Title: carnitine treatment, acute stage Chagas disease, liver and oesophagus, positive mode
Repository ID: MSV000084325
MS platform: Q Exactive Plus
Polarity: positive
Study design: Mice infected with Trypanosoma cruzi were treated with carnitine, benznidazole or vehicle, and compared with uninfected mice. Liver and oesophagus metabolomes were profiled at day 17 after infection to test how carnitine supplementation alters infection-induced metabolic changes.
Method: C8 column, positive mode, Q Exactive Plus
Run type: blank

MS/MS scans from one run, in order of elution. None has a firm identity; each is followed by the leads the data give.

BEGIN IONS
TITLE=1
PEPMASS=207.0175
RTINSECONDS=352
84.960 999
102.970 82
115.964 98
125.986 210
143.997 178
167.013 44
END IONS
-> Reads as inorganic or metal-containing ion. Confidence 0.80.

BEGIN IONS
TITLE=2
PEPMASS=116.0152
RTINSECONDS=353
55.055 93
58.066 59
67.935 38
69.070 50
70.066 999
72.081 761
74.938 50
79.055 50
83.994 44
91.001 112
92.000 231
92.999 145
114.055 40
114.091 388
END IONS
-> No confident match or formula.

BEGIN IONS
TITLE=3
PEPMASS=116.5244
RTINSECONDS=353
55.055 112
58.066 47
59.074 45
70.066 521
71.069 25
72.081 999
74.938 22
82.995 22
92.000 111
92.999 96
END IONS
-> No confident match or formula.

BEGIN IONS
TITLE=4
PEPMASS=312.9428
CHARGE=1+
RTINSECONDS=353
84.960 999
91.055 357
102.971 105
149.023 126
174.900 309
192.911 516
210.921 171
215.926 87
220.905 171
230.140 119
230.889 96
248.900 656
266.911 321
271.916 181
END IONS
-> Reads as inorganic or metal-containing ion. Confidence 0.80.

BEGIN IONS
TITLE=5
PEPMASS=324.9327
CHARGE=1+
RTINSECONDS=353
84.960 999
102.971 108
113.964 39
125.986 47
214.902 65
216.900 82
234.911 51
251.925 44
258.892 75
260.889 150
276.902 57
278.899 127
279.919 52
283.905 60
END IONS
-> Reads as inorganic or metal-containing ion. Confidence 0.80.

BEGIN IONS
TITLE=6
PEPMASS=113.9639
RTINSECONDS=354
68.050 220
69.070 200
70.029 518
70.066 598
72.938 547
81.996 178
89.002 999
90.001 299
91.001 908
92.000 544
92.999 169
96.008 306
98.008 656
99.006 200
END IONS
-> No annotation.

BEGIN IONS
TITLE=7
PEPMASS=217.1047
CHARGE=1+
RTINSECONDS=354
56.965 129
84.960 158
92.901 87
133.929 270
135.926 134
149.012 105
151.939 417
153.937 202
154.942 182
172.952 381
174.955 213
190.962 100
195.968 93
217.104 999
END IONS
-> Tentative composition C8H18NaO5+. The call may need more than this one scan. Some main peaks are unassigned, so the spectrum may be mixed.

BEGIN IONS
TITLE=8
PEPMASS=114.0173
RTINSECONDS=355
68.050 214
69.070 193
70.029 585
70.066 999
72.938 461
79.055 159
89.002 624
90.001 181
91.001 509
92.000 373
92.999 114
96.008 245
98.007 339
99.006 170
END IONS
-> Low-mass fragments fit 96.008 C4H2NO2+, 70.029 C3H4NO+.
